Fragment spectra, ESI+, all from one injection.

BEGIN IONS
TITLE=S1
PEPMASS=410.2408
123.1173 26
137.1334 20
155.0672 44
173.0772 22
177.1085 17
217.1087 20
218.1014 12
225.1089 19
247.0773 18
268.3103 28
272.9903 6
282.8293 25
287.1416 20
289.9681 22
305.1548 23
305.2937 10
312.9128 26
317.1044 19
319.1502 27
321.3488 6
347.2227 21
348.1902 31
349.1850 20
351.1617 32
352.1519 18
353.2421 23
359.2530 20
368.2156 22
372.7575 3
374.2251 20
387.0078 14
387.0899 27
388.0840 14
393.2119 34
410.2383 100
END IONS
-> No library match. No confident formula. Mass differences fit NH3 to 393.2119. By mass alone: 137.1334 C10H17+, 123.1173 C9H15+. RT = 213 s

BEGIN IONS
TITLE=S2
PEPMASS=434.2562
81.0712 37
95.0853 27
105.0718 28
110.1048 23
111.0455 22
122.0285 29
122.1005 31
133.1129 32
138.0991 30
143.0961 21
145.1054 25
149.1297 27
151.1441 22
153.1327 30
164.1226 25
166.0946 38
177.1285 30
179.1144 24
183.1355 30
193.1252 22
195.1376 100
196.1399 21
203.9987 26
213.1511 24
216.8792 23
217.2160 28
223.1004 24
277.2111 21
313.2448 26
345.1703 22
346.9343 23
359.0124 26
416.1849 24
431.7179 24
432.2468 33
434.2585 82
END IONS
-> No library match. No confident formula. By mass alone: 95.0853 C7H11+, 81.0712 C6H9+. RT = 239 s

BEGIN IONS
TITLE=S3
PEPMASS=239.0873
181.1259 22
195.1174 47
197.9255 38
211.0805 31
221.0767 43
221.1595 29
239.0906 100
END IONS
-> Best ion formula, uncertain: C10H16NaO5+. Another ion of the same compound would help confirm this. RT = 210 s

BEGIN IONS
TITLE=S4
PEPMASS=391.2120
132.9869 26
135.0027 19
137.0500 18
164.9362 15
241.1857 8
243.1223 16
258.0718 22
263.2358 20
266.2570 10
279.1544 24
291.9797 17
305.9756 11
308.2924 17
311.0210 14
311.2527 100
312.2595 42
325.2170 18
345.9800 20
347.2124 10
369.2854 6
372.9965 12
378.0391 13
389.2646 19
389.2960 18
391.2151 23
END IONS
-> Best ion formula, uncertain: C17H36NaO6S+. A better scan would help confirm this. Much of the strong signal is not assigned to this ion. RT = 364 s

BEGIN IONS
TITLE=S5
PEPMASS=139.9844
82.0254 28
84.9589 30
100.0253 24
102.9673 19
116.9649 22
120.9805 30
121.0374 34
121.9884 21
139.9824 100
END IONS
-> Reads as inorganic or metal-containing ion. A better scan would help confirm this. (p = 0.58). RT = 148 s

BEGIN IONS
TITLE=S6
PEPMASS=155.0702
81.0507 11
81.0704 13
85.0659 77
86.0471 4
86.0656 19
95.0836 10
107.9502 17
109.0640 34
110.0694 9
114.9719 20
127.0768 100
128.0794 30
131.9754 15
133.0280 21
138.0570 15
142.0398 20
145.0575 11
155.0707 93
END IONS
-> Composition C8H11O3+; not identified further. A better scan would help confirm this. RT = 181 s

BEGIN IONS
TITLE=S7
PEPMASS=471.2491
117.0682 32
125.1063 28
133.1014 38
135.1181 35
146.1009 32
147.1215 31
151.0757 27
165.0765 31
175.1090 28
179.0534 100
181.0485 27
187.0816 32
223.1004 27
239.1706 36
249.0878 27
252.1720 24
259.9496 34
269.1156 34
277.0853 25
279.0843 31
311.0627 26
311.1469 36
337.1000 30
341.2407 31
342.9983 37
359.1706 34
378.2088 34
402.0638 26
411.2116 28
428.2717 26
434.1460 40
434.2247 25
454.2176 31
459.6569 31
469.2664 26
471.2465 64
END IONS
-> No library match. No confident formula. By mass alone: 135.1181 C10H15+, 133.1014 C10H13+. RT = 245 s

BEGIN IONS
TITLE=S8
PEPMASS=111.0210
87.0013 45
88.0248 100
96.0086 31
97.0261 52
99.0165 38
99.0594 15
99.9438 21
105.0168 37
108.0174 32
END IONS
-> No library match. No confident formula. By mass alone: 96.0086 C4H2NO2+. RT = 47 s

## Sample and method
Source: Homo sapiens
Mass spectrometer: maXis
Run details: treatment: no beauty products; time: week 1.5; clinical group: healthy; material: skin swab, Armpit; method: C18 positive ESI, maXis Q-TOF
Dataset: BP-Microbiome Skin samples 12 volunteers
